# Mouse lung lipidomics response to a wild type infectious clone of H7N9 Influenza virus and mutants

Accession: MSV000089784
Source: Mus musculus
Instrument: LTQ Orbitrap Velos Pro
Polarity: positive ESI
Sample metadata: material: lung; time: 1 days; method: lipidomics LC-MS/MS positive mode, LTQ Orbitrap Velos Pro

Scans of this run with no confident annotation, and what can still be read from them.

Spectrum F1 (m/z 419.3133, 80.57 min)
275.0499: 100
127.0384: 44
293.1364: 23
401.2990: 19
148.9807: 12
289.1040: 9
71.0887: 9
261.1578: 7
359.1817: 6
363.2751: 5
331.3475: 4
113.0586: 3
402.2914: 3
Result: Ion formula probably C26H43O4+. Much of the strong signal is not assigned to this ion.

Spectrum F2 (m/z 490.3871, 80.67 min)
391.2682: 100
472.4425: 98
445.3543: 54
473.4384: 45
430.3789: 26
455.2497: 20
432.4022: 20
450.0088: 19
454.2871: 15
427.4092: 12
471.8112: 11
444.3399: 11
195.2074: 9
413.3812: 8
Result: Ion formula probably C30H52NO4+.

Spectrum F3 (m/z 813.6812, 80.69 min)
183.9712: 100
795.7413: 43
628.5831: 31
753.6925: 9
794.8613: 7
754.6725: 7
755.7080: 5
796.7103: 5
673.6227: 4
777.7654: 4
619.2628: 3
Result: Ion formula probably C47H94N2O6P+. This scan alone may not settle the call. Much of the strong signal is not assigned to this ion.

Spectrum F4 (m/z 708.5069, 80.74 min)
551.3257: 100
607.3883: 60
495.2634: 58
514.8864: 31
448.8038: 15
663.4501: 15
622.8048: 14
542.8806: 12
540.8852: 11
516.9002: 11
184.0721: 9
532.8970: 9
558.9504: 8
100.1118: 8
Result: Neutral losses: C2H7N to 663.4501. Small ions: 100.1118 C6H14N+. Formula: undetermined. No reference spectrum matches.

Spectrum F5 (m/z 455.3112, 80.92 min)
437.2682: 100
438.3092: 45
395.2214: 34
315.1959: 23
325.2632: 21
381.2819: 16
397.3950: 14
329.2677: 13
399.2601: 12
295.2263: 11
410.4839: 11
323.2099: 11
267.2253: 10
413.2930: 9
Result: Ion formula probably C27H44NaO4+. This scan alone may not settle the call.

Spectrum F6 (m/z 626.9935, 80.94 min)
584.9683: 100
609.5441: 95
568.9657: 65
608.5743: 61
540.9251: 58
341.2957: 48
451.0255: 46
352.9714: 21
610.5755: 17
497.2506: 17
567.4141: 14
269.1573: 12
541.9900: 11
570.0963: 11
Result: Reads as inorganic or metal-containing ion. This scan alone may not settle the call. (p = 0.78)

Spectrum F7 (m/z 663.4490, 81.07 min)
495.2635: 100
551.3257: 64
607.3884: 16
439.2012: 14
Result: Likely Tris(2,4-di-tert-butylphenyl)phosphate, CC(C)(C)c1ccc(OP(=O)(Oc2ccc(C(C)(C)C)cc2C(C)(C)C)Oc2ccc(C(C)(C)C)cc2C(C)(C)C)c(C(C)(C)C)c1 (C42H63O4P, [M+H]+). Likely class: Organic phosphoric acids and derivatives. (p = 0.80).
Peak assignments: m/z 439.2012 C26H32O4P+; m/z 495.2635 C30H40O4P+; m/z 551.3257 C34H48O4P+; m/z 607.3884 C38H56O4P+ (loss of C4H8)
Chance of each structure for C42H63O4P [M+H]+: Tris(2,4-di-tert-butylphenyl)phosphate, CC(C)(C)c1ccc(OP(=O)(Oc2ccc(C(C)(C)C)cc2C(C)(C)C)Oc2ccc(C(C)(C)C)cc2C(C)(C)C)c(C(C)(C)C)c1: 0.80; tris(3,5-ditert-butylphenyl) phosphate, CC(C)(C)c1cc(OP(=O)(Oc2cc(C(C)(C)C)cc(C(C)(C)C)c2)Oc2cc(C(C)(C)C)cc(C(C)(C)C)c2)cc(C(C)(C)C)c1: 0.04; not listed: 0.16

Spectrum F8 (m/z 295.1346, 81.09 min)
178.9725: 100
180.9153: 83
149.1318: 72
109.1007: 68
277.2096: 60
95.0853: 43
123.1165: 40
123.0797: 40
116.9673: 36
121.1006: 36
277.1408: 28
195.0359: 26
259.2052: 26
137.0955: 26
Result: Small ions: 149.1318 C11H17+, 137.0955 C9H13O+, 123.1165 C9H15+, 123.0797 C8H11O+, 121.1006 C9H13+, 109.1007 C8H13+, 95.0853 C7H11+. Formula: undetermined. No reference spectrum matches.

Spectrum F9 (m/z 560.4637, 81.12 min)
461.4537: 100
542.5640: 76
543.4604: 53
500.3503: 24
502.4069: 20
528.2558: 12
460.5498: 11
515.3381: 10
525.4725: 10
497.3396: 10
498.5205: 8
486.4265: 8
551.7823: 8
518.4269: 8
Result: Ion formula probably C35H62NO4+. This scan alone may not settle the call. Much of the strong signal is not assigned to this ion.

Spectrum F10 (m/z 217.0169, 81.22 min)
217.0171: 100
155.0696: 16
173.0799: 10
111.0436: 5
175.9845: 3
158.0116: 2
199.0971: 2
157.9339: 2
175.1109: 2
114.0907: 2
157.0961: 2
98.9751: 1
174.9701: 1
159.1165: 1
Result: Small ions: 111.0436 C6H7O2+. Formula: undetermined. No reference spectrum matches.

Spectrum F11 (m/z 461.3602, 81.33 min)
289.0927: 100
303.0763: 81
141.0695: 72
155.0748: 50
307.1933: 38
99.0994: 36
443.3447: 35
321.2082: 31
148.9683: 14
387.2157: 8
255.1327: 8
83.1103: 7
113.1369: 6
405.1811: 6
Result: Composition C29H49O4+; not identified further. This scan alone may not settle the call. Much of the strong signal is not assigned to this ion.

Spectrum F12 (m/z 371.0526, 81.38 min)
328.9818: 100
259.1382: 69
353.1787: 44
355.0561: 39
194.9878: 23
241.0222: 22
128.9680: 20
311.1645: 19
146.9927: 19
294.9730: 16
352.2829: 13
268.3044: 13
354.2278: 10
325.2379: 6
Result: Reads as metal adduct ion. This scan alone may not settle the call. (p = 0.76)

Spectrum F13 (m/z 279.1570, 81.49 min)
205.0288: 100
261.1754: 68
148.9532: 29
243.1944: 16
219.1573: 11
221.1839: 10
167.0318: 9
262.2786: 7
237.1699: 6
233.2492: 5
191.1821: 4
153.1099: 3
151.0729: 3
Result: Composition C16H23O4+; not identified further. This scan alone may not settle the call. Much of the strong signal is not assigned to this ion.

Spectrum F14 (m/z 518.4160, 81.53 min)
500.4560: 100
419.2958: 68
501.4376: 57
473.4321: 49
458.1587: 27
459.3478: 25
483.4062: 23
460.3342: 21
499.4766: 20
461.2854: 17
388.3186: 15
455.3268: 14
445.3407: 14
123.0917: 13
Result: Ion formula probably C32H56NO4+. This scan alone may not settle the call. Much of the strong signal is not assigned to this ion.

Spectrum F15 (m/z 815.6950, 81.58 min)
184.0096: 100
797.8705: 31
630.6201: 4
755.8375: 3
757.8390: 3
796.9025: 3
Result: Ion formula probably C47H96N2O6P+. This scan alone may not settle the call. Much of the strong signal is not assigned to this ion.

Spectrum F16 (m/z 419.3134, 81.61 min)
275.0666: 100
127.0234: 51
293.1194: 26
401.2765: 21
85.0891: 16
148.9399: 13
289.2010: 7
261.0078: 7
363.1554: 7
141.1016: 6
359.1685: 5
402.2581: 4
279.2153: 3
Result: Ion formula probably C26H43O4+. This scan alone may not settle the call. Much of the strong signal is not assigned to this ion.

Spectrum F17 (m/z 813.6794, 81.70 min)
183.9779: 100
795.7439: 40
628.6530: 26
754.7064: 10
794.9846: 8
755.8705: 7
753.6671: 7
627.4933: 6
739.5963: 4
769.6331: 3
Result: C47H94N2O6P+; most likely C47H93N2O6P as [M+H]+. No structure assigned. Likely class: Sphingolipids. This scan alone may not settle the call. (p = 0.78)

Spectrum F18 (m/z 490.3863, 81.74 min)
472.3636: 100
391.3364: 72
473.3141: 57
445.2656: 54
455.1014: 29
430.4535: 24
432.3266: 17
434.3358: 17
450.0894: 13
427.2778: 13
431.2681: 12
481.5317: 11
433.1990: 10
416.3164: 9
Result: Ion formula probably C30H52NO4+. Much of the strong signal is not assigned to this ion.

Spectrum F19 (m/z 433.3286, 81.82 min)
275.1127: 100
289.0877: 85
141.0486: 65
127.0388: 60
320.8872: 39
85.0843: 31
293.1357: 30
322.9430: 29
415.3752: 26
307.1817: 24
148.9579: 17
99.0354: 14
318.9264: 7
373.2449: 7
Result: Ion formula probably C27H45O4+. Much of the strong signal is not assigned to this ion.

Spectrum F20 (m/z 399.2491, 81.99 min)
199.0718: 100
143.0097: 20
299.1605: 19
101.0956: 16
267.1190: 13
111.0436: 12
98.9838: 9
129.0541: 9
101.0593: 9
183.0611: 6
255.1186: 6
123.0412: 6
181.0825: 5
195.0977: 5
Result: Likely Tri(butoxyethyl)phosphate, CCCCOCCOP(=O)(OCCOCCCC)OCCOCCCC or a close isomer (C18H39O7P, [M+H]+). Likely class: Organic phosphoric acids and derivatives. (p = 0.87).
Peak assignments: m/z 98.9838 H4O4P+; m/z 101.0593 C5H9O2+; m/z 101.0956 C6H13O+; m/z 111.0436 C6H7O2+; m/z 129.0541 C6H9O3+; m/z 143.0097 C2H8O5P+; m/z 199.0718 C6H16O5P+; m/z 299.1605 C12H28O6P+
Chance of each structure for C18H39O7P [M+H]+: Tri(butoxyethyl)phosphate, CCCCOCCOP(=O)(OCCOCCCC)OCCOCCCC: 0.44; not listed: 0.56

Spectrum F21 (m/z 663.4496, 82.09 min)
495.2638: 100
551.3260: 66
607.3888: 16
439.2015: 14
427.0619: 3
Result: Likely Tris(2,4-di-tert-butylphenyl)phosphate, CC(C)(C)c1ccc(OP(=O)(Oc2ccc(C(C)(C)C)cc2C(C)(C)C)Oc2ccc(C(C)(C)C)cc2C(C)(C)C)c(C(C)(C)C)c1 (C42H63O4P, [M+H]+). (p = 0.80).
Peak assignments: m/z 439.2015 C26H32O4P+; m/z 495.2638 C30H40O4P+; m/z 551.3260 C34H48O4P+; m/z 607.3888 C38H56O4P+ (loss of C4H8)
Chance of each structure for C42H63O4P [M+H]+: Tris(2,4-di-tert-butylphenyl)phosphate, CC(C)(C)c1ccc(OP(=O)(Oc2ccc(C(C)(C)C)cc2C(C)(C)C)Oc2ccc(C(C)(C)C)cc2C(C)(C)C)c(C(C)(C)C)c1: 0.80; tris(3,5-ditert-butylphenyl) phosphate, CC(C)(C)c1cc(OP(=O)(Oc2cc(C(C)(C)C)cc(C(C)(C)C)c2)Oc2cc(C(C)(C)C)cc(C(C)(C)C)c2)cc(C(C)(C)C)c1: 0.04; not listed: 0.16

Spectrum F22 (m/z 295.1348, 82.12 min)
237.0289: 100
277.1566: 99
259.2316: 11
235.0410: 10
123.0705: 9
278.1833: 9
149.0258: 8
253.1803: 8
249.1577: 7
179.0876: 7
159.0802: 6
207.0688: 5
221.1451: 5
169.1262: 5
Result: Reads as siloxane background ion. This scan alone may not settle the call. (p = 0.93)

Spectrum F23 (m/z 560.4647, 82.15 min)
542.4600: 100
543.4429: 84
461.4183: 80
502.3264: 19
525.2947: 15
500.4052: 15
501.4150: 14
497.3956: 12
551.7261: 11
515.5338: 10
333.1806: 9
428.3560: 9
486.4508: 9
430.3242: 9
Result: Ion formula probably C35H62NO4+.

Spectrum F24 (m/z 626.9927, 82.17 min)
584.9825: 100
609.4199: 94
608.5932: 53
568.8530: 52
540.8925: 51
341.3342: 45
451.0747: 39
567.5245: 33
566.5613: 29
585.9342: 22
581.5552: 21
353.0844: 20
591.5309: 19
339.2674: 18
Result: Reads as inorganic or metal-containing ion. This scan alone may not settle the call. (p = 0.78)

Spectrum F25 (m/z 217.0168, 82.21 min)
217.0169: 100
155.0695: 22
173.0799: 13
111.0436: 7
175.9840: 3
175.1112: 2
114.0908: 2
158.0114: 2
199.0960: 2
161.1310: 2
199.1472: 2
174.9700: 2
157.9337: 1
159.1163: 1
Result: Small ions: 111.0436 C6H7O2+. Formula: undetermined. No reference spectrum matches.

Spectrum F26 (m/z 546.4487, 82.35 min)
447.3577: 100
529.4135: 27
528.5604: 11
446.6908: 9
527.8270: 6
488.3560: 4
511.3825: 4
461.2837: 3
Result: Ion formula probably C34H60NO4+. This scan alone may not settle the call.

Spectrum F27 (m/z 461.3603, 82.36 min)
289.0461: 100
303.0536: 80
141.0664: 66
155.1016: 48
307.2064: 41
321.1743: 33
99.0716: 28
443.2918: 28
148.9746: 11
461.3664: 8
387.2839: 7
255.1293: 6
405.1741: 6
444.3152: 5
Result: Composition C29H49O4+; not identified further. This scan alone may not settle the call. Much of the strong signal is not assigned to this ion.

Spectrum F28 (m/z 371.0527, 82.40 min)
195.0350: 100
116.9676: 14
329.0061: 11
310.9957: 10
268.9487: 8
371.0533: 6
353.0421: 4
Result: Reads as metal adduct ion. (p = 0.78)

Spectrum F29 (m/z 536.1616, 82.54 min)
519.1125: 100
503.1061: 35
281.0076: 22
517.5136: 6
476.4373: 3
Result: Reads as siloxane background ion. This scan alone may not settle the call. (p = 0.93)
